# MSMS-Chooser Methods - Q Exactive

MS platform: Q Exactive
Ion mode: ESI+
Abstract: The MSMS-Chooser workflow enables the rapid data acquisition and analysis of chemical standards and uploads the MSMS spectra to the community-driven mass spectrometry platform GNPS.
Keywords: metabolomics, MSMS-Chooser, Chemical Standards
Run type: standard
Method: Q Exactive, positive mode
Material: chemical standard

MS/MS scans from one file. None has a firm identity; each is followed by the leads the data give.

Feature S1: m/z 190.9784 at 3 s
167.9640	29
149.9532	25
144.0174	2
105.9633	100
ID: Likely inorganic or metal-containing ion. (p = 0.80)

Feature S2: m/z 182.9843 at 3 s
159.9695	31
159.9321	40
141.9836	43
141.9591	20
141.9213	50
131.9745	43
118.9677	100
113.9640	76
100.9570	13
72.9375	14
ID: Likely inorganic or metal-containing ion. (p = 0.80)

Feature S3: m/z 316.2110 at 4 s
316.2131	100 <C16H30NO5+ precursor>
216.1239	47 <C10H18NO4+>
176.0923	11 <C7H14NO4+>
159.0657	10 <C7H11O4+>
123.1172	14 <C9H15+>
115.0393	6 <C5H7O3+>
102.0917	65 <C5H12NO+>
84.0811	5 <C5H10N+>
81.0703	4 <C6H9+>
57.0705	3 <C4H9+>
ID: [M+H]+ of C16H29NO5; best candidate, uncertain: COC(=O)CCC(=O)OCCN1C(C)(C)CC(O)CC1(C)C. Class: Fatty Acyls. (p = 0.61).
Ranked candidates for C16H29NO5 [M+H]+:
- COC(=O)CCC(=O)OCCN1C(C)(C)CC(O)CC1(C)C 61%
- C=C(CC(=O)OC)OOCCN1C(C)(C)CC(O)CC1(C)C 7%
- COC(=O)CCC(=O)OCCN1C(C)(C)CCC(O)C1(C)C 5%
- none of these 27%

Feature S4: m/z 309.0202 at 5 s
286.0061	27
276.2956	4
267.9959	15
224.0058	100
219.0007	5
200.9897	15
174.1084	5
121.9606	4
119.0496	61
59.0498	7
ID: Ranked ion formulas (unconfirmed): C9H13N2O6S2+ (73% of fragment height).

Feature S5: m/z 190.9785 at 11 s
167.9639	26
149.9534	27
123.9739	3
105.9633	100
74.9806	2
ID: Likely inorganic or metal-containing ion. (p = 0.80)

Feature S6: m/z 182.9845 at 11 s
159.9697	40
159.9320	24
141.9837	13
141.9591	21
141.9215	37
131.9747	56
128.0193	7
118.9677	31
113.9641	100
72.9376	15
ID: Likely inorganic or metal-containing ion. (p = 0.80)

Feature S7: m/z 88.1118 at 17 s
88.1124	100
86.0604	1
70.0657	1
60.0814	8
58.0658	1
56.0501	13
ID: Ion C5H14N+, likely [M+H]+ of C5H13N; structure open.
